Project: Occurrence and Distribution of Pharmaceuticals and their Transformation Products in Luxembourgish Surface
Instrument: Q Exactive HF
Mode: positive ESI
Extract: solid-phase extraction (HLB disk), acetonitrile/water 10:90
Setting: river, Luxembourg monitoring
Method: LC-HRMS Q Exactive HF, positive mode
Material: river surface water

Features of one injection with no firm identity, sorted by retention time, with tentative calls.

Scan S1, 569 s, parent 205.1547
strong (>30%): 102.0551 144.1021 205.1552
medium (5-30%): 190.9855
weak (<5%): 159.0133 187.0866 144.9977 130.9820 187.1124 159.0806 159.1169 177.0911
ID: By mass alone: 144.1021 C7H14NO2+, 102.0551 C4H8NO2+. Tentative formulas, best first: C9H21N2O3+ (score 0.30, explains 47%).

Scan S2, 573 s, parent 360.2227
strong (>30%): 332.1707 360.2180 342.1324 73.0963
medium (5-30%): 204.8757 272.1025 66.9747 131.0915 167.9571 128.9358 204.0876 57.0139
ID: Best ion formula, uncertain: C14H34NO9+. This ion alone may not settle the call.

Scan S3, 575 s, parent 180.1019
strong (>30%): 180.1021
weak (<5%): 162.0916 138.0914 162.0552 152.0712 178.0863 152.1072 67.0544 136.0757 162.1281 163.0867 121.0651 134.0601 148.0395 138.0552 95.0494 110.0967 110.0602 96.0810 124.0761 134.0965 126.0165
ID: Ion C10H14NO2+, likely [M+H]+ of C10H13NO2; structure open. Estimated probability 0.70.
Chance of each structure for C10H13NO2 [M+H]+: Maltoxazine, O=C1CCC2=C1N1CCCC1OC2 (29%) | CC(=O)C1=C2CCCNC2=C(O)C1 (5%) | 4,6,7,8-tetrahydro-1-methyl-2,5(1h,3h)-quinolinedione, CN1C(=O)CCC2=C1CCCC2=O (5%) | none of these (61%)
Assigned peaks: m/z 67.0544 C5H7+ | m/z 95.0494 C6H7O+ (loss of C4H7NO) | m/z 96.0810 C6H10N+ (loss of C4H4O2) | m/z 110.0602 C6H8NO+ (loss of C4H6O) | m/z 110.0967 C7H12N+ (loss of C3H2O2) | m/z 121.0651 C8H9O+ (loss of C2H5NO) | m/z 124.0761 C7H10NO+ (loss of C3H4O) | m/z 134.0601 C8H8NO+ (loss of C2H6O) | m/z 134.0965 C9H12N+ (loss of CH2O2) | m/z 136.0757 C8H10NO+ (loss of C2H4O) | m/z 138.0552 C7H8NO2+ (loss of C3H6) | m/z 138.0914 C8H12NO+ (loss of C2H2O) | m/z 152.0712 C8H10NO2+ (loss of C2H4) | m/z 152.1072 C9H14NO+ (loss of CO) | m/z 162.0916 C10H12NO+ (loss of H2O) | m/z 180.1021 C10H14NO2+ (precursor)

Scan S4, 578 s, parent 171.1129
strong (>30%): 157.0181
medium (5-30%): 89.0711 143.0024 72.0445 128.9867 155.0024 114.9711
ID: Best ion formula, uncertain: C8H15N2O2+. Some main peaks are unassigned, so the spectrum may be mixed.

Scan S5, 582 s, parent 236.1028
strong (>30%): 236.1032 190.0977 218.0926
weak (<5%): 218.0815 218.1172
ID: Best ion formula, uncertain: C11H14N3O3+. The call may need more than this one scan. Estimated probability 0.71.
Assigned peaks: m/z 190.0977 C10H12N3O+ (loss of CH2O2) | m/z 218.0926 C11H12N3O2+ (loss of H2O) | m/z 236.1032 C11H14N3O3+ (precursor)

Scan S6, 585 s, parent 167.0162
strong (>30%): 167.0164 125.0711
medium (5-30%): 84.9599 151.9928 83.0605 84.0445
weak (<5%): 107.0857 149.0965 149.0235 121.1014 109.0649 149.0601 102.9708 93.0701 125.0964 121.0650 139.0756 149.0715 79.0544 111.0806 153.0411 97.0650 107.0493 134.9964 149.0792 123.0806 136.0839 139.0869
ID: Best ion formula, uncertain: C8H7O2S+. This ion alone may not settle the call.

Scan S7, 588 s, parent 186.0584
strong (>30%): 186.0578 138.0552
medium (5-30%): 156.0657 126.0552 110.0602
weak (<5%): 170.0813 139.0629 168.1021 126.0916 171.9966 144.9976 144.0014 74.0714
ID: Precursor loses CH4S to 138.0552. By mass alone: 138.0552 C7H8NO2+, 126.0552 C6H8NO2+, 110.0602 C6H8NO+.

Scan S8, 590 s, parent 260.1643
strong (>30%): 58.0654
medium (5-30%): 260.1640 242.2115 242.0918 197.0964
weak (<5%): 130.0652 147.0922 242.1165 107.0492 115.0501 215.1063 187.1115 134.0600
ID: Ion C16H22NO2+, likely [M+H]+ of C16H21NO2; structure open. Estimated probability 0.79.
Chance of each structure for C16H21NO2 [M+H]+: COc1ccc(C=C2CCC(CN(C)C)C2=O)cc1 (16%) | COc1ccccc1C=C1CCC(CN(C)C)C1=O (10%) | none of these (74%)
Assigned peaks: m/z 58.0654 C3H8N+ | m/z 130.0652 C9H8N+ | m/z 197.0964 C14H13O+ (loss of C2H9NO) | m/z 260.1640 C16H22NO2+ (precursor)

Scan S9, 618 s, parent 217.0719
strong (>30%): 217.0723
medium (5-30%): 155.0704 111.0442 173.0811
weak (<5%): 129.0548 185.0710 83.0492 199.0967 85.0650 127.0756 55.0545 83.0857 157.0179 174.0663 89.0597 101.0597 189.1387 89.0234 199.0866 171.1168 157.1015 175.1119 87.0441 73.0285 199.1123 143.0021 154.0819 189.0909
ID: By mass alone: 155.0704 C8H11O3+, 129.0548 C6H9O3+, 127.0756 C7H11O2+, 111.0442 C6H7O2+, 85.0650 C5H9O+, 83.0492 C5H7O+.

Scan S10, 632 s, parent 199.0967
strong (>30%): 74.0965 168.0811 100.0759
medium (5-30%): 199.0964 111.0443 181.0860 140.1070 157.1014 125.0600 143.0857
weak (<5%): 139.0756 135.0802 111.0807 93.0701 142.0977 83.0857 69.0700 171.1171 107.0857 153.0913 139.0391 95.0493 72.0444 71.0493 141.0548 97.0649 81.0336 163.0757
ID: Best ion formula, uncertain: C10H15O4+. This ion alone may not settle the call.

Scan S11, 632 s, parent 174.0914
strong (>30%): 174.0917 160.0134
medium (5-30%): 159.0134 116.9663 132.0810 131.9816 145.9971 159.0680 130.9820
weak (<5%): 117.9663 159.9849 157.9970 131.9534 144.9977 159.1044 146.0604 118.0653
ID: Best ion formula, uncertain: C11H12NO+. Possibly formed in the source.

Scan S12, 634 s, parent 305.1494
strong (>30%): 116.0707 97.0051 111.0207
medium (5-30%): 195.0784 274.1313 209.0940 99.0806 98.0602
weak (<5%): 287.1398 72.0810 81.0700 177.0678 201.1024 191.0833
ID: By mass alone: 116.0707 C5H10NO2+, 99.0806 C6H11O+, 98.0602 C5H8NO+.

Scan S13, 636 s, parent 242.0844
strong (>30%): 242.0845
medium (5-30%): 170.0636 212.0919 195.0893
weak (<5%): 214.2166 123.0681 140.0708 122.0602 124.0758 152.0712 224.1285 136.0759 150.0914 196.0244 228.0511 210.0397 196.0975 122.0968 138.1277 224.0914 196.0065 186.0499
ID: By mass alone: 152.0712 C8H10NO2+, 140.0708 C7H10NO2+, 124.0758 C7H10NO+, 122.0602 C7H8NO+. Tentative formulas, best first: C11H16NO3S+ (score 0.45, explains 66%).

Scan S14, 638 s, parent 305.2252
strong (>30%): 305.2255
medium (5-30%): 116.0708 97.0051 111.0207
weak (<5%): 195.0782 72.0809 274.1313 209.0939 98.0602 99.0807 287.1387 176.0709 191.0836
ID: By mass alone: 116.0708 C5H10NO2+, 99.0807 C6H11O+, 98.0602 C5H8NO+, 72.0809 C4H10N+.

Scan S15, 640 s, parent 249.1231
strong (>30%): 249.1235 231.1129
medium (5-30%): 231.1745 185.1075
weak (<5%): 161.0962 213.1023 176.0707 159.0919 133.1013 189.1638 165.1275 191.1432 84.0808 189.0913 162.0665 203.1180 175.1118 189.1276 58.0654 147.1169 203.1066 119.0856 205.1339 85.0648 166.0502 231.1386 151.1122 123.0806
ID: Best ion formula, uncertain: C13H17N2O3+. Estimated probability 0.63.
Assigned peaks: m/z 84.0808 C5H10N+ | m/z 133.1013 C10H13+ | m/z 159.0919 C10H11N2+ (loss of C3H6O3) | m/z 161.0962 C11H13O+ (loss of C2H4N2O2) | m/z 165.1275 C11H17O+ (loss of C2N2O2) | m/z 175.1118 C12H15O+ (loss of CH2N2O2) | m/z 176.0707 C10H10NO2+ (loss of C3H7NO) | m/z 185.1075 C12H13N2+ (loss of CH2O2 + H2O) | m/z 189.0913 C12H13O2+ (loss of CH4N2O) | m/z 203.1180 C12H15N2O+ (loss of CH2O2) | m/z 213.1023 C13H13N2O+ (loss of 2 H2O) | m/z 231.1129 C13H15N2O2+ (loss of H2O) | m/z 249.1235 C13H17N2O3+ (precursor)

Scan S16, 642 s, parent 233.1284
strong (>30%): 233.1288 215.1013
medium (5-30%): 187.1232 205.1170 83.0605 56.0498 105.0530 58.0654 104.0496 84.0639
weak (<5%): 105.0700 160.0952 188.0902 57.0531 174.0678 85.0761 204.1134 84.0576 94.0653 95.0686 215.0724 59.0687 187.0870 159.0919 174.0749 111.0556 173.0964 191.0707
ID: Precursor loses CH2O2 to 187.1232. By mass alone: 105.0700 C8H9+, 104.0496 C7H6N+, 85.0761 C4H9N2+, 83.0605 C4H7N2+, 58.0654 C3H8N+, 56.0498 C3H6N+.

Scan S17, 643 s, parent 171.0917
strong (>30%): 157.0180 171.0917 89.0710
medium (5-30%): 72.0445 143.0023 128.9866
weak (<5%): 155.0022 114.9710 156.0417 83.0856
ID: No confident match or formula.

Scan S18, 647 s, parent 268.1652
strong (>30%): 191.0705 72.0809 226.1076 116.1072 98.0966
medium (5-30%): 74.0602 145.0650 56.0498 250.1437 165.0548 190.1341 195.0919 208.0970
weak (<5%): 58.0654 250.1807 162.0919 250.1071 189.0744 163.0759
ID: By mass alone: 116.1072 C6H14NO+, 98.0966 C6H12N+, 74.0602 C3H8NO+, 72.0809 C4H10N+, 56.0498 C3H6N+.

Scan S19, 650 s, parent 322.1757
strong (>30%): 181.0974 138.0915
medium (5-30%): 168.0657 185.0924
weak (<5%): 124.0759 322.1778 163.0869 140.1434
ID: Tentative formulas, best first: C16H24N3O4+ (score 0.88, explains 97%). The first would be C16H23N3O4 as [M+H]+. If C16H24N3O4+: fragments: 185.0924 C8H13N2O3+, 181.0974 C9H13N2O2+, 168.0657 C8H10NO3+, 138.0915 C8H12NO+.
